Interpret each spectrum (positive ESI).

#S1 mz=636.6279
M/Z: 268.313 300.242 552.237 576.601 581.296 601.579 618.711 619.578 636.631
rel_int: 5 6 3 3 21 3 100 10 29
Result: Ion formula probably C41H82NO3+. This scan alone may not settle the call. Some main peaks are unassigned, so the spectrum may be mixed. Elutes at 25.0 min.

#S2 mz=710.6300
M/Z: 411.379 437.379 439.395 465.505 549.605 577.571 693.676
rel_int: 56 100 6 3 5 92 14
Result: The ion is C43H84NO6+. This scan alone may not settle the call. Elutes at 25.4 min.

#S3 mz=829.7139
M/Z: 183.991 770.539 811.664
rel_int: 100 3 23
assignment: [C7H5O4P+•] - -
Result: Tentatively the lipid SM 43:0;O3 (C48H99N2O7P, [M+H-H2O]+). Elutes at 25.0 min.

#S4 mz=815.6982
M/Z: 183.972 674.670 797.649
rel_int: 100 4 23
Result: Ion formula probably C47H96N2O6P+. Some main peaks are unassigned, so the spectrum may be mixed. Elutes at 25.0 min.

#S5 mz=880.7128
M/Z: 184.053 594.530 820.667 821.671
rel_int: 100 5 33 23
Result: Ion formula probably C52H99NO7P+. This scan alone may not settle the call. Elutes at 24.9 min.

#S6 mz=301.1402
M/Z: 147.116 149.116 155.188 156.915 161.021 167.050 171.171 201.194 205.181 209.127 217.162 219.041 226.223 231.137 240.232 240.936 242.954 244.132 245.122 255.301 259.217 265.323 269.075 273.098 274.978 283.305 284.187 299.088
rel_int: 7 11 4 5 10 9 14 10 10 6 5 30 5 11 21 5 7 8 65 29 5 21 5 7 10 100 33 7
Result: Ion formula probably C16H22NaO4+. This scan alone may not settle the call. Some main peaks are unassigned, so the spectrum may be mixed. Elutes at 25.2 min.

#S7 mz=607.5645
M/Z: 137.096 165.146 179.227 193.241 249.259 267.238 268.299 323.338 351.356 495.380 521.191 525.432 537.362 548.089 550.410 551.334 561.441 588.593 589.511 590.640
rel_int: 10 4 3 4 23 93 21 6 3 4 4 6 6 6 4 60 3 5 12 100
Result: The ion is C39H75O4+. This scan alone may not settle the call. Elutes at 25.2 min.

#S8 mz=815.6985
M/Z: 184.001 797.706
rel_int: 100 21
assignment: [C3H7NO6P+] -
Result: Ion formula probably C47H96N2O6P+. Elutes at 25.4 min.

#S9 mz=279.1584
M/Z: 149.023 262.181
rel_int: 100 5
assignment: [C8H5O3+ (loss of C8H18O)] -
Result: C16H23O4+; most likely C16H22O4 as [M+H]+. No structure assigned. Class: Benzene and substituted derivatives. Elutes at 25.1 min.
Ranked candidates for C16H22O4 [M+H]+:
  Dibutyl phthalate, CCCCOC(=O)c1ccccc1C(=O)OCCCC (29%)
  Diisobutyl phthalate, CC(C)COC(=O)c1ccccc1C(=O)OCC(C)C (7%)
  Octyl hydrogen phthalate, CCCCCCCCOC(=O)c1ccccc1C(=O)O (5%)
  MEHP, CCCCC(CC)COC(=O)c1ccccc1C(=O)O (5%)
  none of these (54%)

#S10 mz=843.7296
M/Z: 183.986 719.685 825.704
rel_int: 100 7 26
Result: Ion formula probably C49H100N2O6P+. This scan alone may not settle the call. Elutes at 25.2 min.

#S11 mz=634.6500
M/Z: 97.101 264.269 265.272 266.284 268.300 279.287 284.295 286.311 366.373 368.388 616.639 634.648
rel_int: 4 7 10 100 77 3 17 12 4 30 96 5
assignment: - [C18H34N+] - [C18H36N+] [C18H38N+] - [C18H38NO+] [C18H40NO+] [C24H48NO+] [C24H50NO+] [C42H82NO+ (loss of H2O)] [C42H84NO2+ (precursor)]
Result: The ion is C42H84NO2+. Elutes at 25.2 min.
Ranked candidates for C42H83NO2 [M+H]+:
  N-[(E,2S,3R)-3-hydroxyoctadec-4-en-2-yl]tetracosanamide, CCCCCCCCCCCCCC=CC(O)C(C)NC(=O)CCCCCCCCCCCCCCCCCCCCCCC (30%)
  none of these (70%)

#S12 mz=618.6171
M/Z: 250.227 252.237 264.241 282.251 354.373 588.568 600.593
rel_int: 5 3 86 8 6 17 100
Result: Ion formula probably C41H80NO2+. This scan alone may not settle the call. Some main peaks are unassigned, so the spectrum may be mixed. Elutes at 24.9 min.

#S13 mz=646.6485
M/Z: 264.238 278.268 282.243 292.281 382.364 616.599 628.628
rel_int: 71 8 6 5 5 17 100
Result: Ion formula probably C43H84NO2+. This scan alone may not settle the call. Elutes at 25.7 min.

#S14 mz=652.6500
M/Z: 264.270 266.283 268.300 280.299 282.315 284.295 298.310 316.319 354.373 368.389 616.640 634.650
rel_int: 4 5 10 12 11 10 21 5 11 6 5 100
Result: Ion formula probably C42H84NO3+. The selected precursor is its M+2 isotope peak. Elutes at 25.4 min.

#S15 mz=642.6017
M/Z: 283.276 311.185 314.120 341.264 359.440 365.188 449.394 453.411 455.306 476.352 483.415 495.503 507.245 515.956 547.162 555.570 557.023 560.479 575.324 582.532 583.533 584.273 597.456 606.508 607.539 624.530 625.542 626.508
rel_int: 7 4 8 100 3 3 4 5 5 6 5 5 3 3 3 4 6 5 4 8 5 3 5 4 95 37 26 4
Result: Ion formula probably C39H80NO5+. This scan alone may not settle the call. Some main peaks are unassigned, so the spectrum may be mixed. Elutes at 25.1 min.

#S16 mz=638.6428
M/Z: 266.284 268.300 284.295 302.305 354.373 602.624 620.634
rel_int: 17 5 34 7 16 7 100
assignment: [C18H36N+] [C18H38N+] [C18H38NO+] [C18H40NO2+] [C23H48NO+] [C41H80NO+ (loss of 2 H2O)] [C41H82NO2+ (loss of H2O)]
Result: Likely the lipid Cer 41:0;O2 (C41H83NO3, [M+H]+). Elutes at 25.2 min.

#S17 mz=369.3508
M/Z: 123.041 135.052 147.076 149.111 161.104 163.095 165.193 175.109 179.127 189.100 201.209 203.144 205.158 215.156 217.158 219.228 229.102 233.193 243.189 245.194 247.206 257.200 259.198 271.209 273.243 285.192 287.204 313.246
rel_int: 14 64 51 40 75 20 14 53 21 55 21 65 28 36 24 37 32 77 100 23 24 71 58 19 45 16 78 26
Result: The ion is C27H45+. This scan alone may not settle the call. Some main peaks are unassigned, so the spectrum may be mixed. Elutes at 25.4 min.

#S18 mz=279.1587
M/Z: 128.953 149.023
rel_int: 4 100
assignment: - [C8H5O3+ (loss of C8H18O)]
Result: C16H23O4+; most likely C16H22O4 as [M+H]+. No structure assigned. Class: Benzene and substituted derivatives. Elutes at 25.5 min.
Ranked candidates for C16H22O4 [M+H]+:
  Dibutyl phthalate, CCCCOC(=O)c1ccccc1C(=O)OCCCC (30%)
  Diisobutyl phthalate, CC(C)COC(=O)c1ccccc1C(=O)OCC(C)C (12%)
  Octyl hydrogen phthalate, CCCCCCCCOC(=O)c1ccccc1C(=O)O (6%)
  Butyl isobutyl phthalate, CCCCOC(=O)c1ccccc1C(=O)OCC(C)C (3%)
  none of these (49%)

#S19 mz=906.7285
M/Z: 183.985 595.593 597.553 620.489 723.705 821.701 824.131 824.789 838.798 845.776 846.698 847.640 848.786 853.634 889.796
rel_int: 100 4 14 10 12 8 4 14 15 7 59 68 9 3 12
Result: Ion formula probably C54H101NO7P+. This scan alone may not settle the call. Some main peaks are unassigned, so the spectrum may be mixed. Elutes at 24.9 min.

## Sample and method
Sample origin: Homo sapiens
MS platform: LTQ Velos ETD
Material: blood plasma
Method: LC-MS/MS lipidomics positive mode
Clinical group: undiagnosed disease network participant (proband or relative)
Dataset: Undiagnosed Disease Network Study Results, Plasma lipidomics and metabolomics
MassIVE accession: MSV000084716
